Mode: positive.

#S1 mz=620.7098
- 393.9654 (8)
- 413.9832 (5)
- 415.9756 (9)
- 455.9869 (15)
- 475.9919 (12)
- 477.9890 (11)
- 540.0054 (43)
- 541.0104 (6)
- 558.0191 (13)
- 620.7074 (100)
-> Likely inorganic or metal-containing ion. Confidence 0.80. RT = 746 s

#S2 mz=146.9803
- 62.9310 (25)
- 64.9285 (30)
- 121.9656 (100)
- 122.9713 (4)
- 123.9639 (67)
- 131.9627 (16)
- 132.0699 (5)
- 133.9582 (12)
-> Likely inorganic or metal-containing ion. Confidence 0.80. RT = 788 s

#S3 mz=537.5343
- 281.2953 (16) C18H37N2+
- 282.2793 (100) C18H36NO+
- 283.2816 (21)
- 299.3051 (28) C18H39N2O+
- 300.3091 (4)
- 537.5370 (6) C34H69N2O2+ (precursor)
-> [M+H]+ of C34H68N2O2; a weak lead is N-[2-(hexadecanoylamino)ethyl]hexadecanamide, CCCCCCCCCCCCCCCC(=O)NCCNC(=O)CCCCCCCCCCCCCCC or something close to it. Class: Fatty Acyls. Confidence 0.68. RT = 719 s.
Structure candidates for C34H68N2O2 [M+H]+, most likely first: 0.68 N-[2-(hexadecanoylamino)ethyl]hexadecanamide, CCCCCCCCCCCCCCCC(=O)NCCNC(=O)CCCCCCCCCCCCCCC | 0.32 something else

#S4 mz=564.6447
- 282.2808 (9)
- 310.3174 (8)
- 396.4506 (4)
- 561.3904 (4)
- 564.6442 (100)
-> Tentative composition C39H82N+. RT = 649 s

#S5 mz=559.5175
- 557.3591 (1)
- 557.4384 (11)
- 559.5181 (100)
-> The ion is C34H68N2NaO2+. This ion alone may not settle the call. RT = 717 s

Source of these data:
MS platform: maXis
Run type: blank
Method: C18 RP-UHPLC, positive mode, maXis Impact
Title: GFOP - Food - Plate6 chocolate tea egg
